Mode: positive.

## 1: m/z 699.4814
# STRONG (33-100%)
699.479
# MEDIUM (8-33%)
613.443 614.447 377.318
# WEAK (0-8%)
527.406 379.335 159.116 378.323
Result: Low-mass fragments fit 159.116 C12H15+. Tentative formulas, best first: C35H72O11P+ 0.14. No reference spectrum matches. tR 19.1 min.

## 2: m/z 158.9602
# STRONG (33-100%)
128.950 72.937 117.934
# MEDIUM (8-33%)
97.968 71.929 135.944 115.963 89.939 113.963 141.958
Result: Likely iron adduct ion: FeC3H5NO3+. (p = 0.80). tR 22.4 min.

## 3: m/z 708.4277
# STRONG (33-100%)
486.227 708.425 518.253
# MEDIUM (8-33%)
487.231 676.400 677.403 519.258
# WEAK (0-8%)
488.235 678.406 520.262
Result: Losses from the precursor: CH4O to 676.400. Tentative formulas, best first: C45H58NO6+ 0.10. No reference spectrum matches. tR 18.7 min.

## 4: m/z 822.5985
# STRONG (33-100%)
184.073 [C5H15NO4P+] 146.981 822.599 [precursor]
# MEDIUM (8-33%)
86.097 [C5H12N+]
# WEAK (0-8%)
639.534 185.076 617.549 [C40H73O4+]
Result: Best ion formula, uncertain: C47H85NO8P+. tR 21.7 min.

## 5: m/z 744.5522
# STRONG (33-100%)
184.073 [C5H15NO4P+]
# MEDIUM (8-33%)
744.554 [precursor] 168.078 [C5H15NO3P+]
Result: Likely formula C41H78NO8P ([M+H]+, ion C41H79NO8P+). This scan alone may not settle the call. (p = 0.76). tR 25.0 min.

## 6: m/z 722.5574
# STRONG (33-100%)
722.556 [precursor]
# WEAK (0-8%)
155.070 [C8H11O3+] 677.498 [C40H69O8+ (C2H7N lost)] 74.096 [C4H12N+] 69.033 [C4H5O+] 591.462 [C36H63O6+] 678.502
Result: Best ion formula, uncertain: C42H76NO8+. tR 19.1 min.

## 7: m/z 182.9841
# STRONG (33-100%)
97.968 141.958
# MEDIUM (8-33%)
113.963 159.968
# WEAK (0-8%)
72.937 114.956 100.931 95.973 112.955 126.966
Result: Reads as inorganic or metal-containing ion. (p = 0.80). tR 22.5 min.

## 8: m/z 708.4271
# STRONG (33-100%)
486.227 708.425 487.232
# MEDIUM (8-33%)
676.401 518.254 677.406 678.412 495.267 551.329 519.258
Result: Losses from the precursor: CH2O to 678.412, CH4O to 676.401. Formula: undetermined. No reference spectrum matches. tR 20.0 min.

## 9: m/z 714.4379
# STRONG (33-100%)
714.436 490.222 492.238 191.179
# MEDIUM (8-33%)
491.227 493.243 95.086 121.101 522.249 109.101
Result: Low-mass fragments fit 109.101 C8H13+, 95.086 C7H11+. Formula: undetermined. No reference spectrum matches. tR 18.3 min.

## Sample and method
Species: Dactylospongia (sponge)
Material: frozen sponge tissue
Extract: dichloromethane-methanol (1:1)
Setting: Solomon Islands
Method: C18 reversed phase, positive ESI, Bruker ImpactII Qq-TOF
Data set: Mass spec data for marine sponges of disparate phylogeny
